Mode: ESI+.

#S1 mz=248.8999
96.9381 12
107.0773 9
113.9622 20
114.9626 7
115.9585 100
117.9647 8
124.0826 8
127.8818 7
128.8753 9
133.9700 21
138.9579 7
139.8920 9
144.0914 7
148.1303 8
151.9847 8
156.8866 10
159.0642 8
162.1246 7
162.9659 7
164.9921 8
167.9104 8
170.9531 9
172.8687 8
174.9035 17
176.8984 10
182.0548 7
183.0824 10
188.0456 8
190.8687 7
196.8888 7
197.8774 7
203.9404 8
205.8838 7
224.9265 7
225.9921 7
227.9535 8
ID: Reads as inorganic or metal-containing ion. This scan alone may not settle the call. Estimated probability 0.78. tR 16.6 min.

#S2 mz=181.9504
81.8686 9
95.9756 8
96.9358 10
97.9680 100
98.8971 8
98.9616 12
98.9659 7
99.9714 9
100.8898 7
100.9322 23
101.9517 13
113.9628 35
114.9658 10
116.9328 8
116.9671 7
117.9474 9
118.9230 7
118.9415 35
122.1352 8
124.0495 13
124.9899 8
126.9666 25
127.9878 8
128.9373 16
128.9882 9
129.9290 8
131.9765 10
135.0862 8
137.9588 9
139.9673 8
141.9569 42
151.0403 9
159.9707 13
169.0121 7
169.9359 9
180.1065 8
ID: Reads as inorganic or metal-containing ion. Estimated probability 0.80. tR 16.9 min.

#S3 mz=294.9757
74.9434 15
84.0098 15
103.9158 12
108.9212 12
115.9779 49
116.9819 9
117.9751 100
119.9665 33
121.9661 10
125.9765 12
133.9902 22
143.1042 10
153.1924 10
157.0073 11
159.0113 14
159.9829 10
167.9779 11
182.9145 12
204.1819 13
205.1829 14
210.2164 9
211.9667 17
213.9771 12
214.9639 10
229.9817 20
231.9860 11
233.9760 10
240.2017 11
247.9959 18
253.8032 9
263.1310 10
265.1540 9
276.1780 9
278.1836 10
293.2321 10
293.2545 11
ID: Formula candidates: C10H6F2KN2O2S+ (56% of fragment height). tR 16.1 min.

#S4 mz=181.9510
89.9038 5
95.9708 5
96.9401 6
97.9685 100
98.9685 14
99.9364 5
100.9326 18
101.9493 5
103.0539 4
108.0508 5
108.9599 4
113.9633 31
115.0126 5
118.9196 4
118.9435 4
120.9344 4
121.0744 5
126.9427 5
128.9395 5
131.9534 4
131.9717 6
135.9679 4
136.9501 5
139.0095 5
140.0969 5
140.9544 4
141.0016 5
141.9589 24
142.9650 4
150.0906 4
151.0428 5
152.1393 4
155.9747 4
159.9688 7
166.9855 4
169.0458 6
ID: Reads as inorganic or metal-containing ion. Estimated probability 0.80. tR 16.7 min.

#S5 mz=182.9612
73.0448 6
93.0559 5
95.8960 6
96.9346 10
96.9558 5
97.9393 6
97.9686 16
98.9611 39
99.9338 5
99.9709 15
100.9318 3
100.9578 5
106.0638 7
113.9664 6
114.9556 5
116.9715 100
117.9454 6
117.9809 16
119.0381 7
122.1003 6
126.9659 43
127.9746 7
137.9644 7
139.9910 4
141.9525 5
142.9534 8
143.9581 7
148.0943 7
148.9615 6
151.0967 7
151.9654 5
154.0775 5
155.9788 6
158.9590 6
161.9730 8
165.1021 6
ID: Reads as inorganic or metal-containing ion. Estimated probability 0.80. tR 16.3 min.

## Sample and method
Source: Homo sapiens
Mass spectrometer: maXis
Preparation in this study: C18 reversed-phase LC-MS/MS, positive polarity, maXis instrument.
Clinical group: inflammatory bowel disease
Material: stool
Method: C18 LC-MS/MS, positive mode, maXis
Title: IBD Biobank Stool Samples - C18-LC-MS/MS Positive Polarity
Tags: Human, IBD, Stool
